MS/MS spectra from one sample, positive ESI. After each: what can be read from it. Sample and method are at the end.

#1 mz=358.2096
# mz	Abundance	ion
200.0922	100	C9H14NO4+
358.2094	55	C15H28N5O5+ precursor
114.1034	19	C5H12N3+
132.0297	13	C4H6NO4+
144.0299	12
299.1624	10	C14H23N2O5+ (loss of CH5N3)
86.0960	9	C5H12N+
201.0933	8
156.1149	7	C7H14N3O+
330.2153	7	C14H28N5O4+ (loss of CO)
115.1060	6
171.1143	6	C8H15N2O2+
171.7953	5
Interpretation: [M+H]+ of C15H27N5O5; probably CC(C)CC(NC(=O)C1OC1C(=O)O)C(=O)NCCCCNC(=N)N or a near isomer. Likely class: Epoxides. Retention 1.7 min.
Candidates for C15H27N5O5 [M+H]+, with the chance of each: CC(C)CC(NC(=O)C1OC1C(=O)O)C(=O)NCCCCNC(=N)N, p=0.80; CC(C)CC(NC(=O)C1OC1C(=O)O)C(=O)NCCCCN=CNN, p=0.09; other, p=0.11

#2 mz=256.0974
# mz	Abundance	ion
256.0983	100	C15H14NO3+ precursor
162.0531	14
241.0759	11
116.0476	6
135.0443	5	C8H7O2+
238.0820	4
106.0660	4	C7H8N+
133.1021	4
Interpretation: Likely formula C15H13NO3 ([M+H]+, ion C15H14NO3+). Retention 2.4 min.
Candidates for C15H13NO3 [M+H]+, with the chance of each: Oc1ccc(C2=NCCc3cc(O)c(O)cc32)cc1 (in silico), p=0.18; 3-(4-hydroxyphenyl)-2-methyl-2H-1,4-benzoxazin-7-ol, CC1Oc2cc(O)ccc2N=C1c1ccc(O)cc1, p=0.04; other, p=0.78

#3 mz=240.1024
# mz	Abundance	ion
240.1025	100	C15H14NO2+ precursor
225.0789	17
162.0556	10	C9H8NO2+ (loss of C6H6)
137.0603	5	C8H9O2+
135.0452	4	C8H7O2+
222.0936	3	C15H12NO+ (loss of H2O)
116.0510	3	C8H6N+
134.0612	3	C8H8NO+
106.0647	2	C7H8N+
163.0587	2
103.0555	2	C8H7+
223.0750	2	C15H11O2+ (loss of NH3)
130.0653	2	C9H8N+
213.0910	2	C14H13O2+ (loss of HCN)
152.0640	2
91.0551	2	C7H7+
144.0459	1	C9H6NO+ (loss of C6H8O)
167.0867	1	C13H11+ (loss of C2H3NO2)
165.0740	1
104.0513	1	C7H6N+
195.0820	1	C14H11O+ (loss of CH3NO)
94.0416	1
84.0824	1
119.0516	1
197.1042	1
Interpretation: Tentatively 1-phenyl-3,4-dihydroisoquinoline-6,7-diol, Oc1cc2c(cc1O)C(c1ccccc1)=NCC2 (C15H13NO2, [M+H]+). Retention 2.6 min.
Candidates for C15H13NO2 [M+H]+, with the chance of each: 1-phenyl-3,4-dihydroisoquinoline-6,7-diol, Oc1cc2c(cc1O)C(c1ccccc1)=NCC2, p=0.53; 2-methyl-2-phenyl-1,4-benzoxazin-8-ol, CC1(c2ccccc2)C=Nc2cccc(O)c2O1, p=0.03; other, p=0.44

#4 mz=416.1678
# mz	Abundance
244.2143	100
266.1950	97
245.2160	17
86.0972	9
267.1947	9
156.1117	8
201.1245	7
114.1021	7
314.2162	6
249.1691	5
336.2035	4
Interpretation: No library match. Ranked ion formulas (unconfirmed): C18H30N3O4S2+, score 0.14. Fragments with one fitting formula: 114.1021 C5H12N3+, 86.0972 C5H12N+. Retention 2.8 min.

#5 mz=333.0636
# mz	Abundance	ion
333.0643	100	C12H14N4NaO4S+ precursor
156.0772	10	C6H10N3O2+ (*Nc1cc(OC)nc(OC)n1)
219.0728	4	C10H11N4S+
108.0434	3
240.0067	3
159.0299	3
Interpretation: Likely Sulfadimethoxine, COc1cc(NS(=O)(=O)c2ccc(N)cc2)nc(OC)n1 (C12H14N4O4S, [M+Na]+). Likely class: Benzene and substituted derivatives. This ion alone may not settle the call. Retention 3.9 min.

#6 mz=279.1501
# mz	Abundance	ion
105.0711	100	C8H9+ (*CCc1ccccc1)
134.0968	39	C9H12N+ (*CNCCc1ccccc1)
261.1369	29
169.0764	20	C11H9N2+
130.0659	13	C9H8N+ indolylmethyl (quinolinium)
170.0818	12
91.0542	9	C7H7+ benzyl/tropylium
143.0725	8
144.0807	7	C10H10N+
157.0776	6	C10H9N2+
84.9608	5
119.0743	5
117.0701	5	C9H9+
221.1205	4
244.1154	4
262.1467	4
106.0727	3
103.0541	3
222.1197	3
115.0554	3
Interpretation: Likely 1-(1H-indol-3-yl)-2-(2-phenylethylamino)ethanone, O=C(CNCCc1ccccc1)c1c[nH]c2ccccc12 (C18H18N2O, [M+H]+). Likely class: Indoles and derivatives. Retention 3.9 min.
Candidates for C18H18N2O [M+H]+, with the chance of each: 1-(1H-indol-3-yl)-2-(2-phenylethylamino)ethanone, O=C(CNCCc1ccccc1)c1c[nH]c2ccccc12, p=0.72; other, p=0.28

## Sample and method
Source given for the study: fish gut microbiome
Instrument: maXis
Study design: Gut microbiome cultures from fish were grown with seaweed and sampled at different times. The design compares early and late time points within experiments E3, E5 and E6, with extraction and resuspension blanks and a standard mix.
Run details: method: maXis LC-MS/MS; material: gut microbiome culture with seaweed
Dataset: Seaweed Digestion Cultures
Accession: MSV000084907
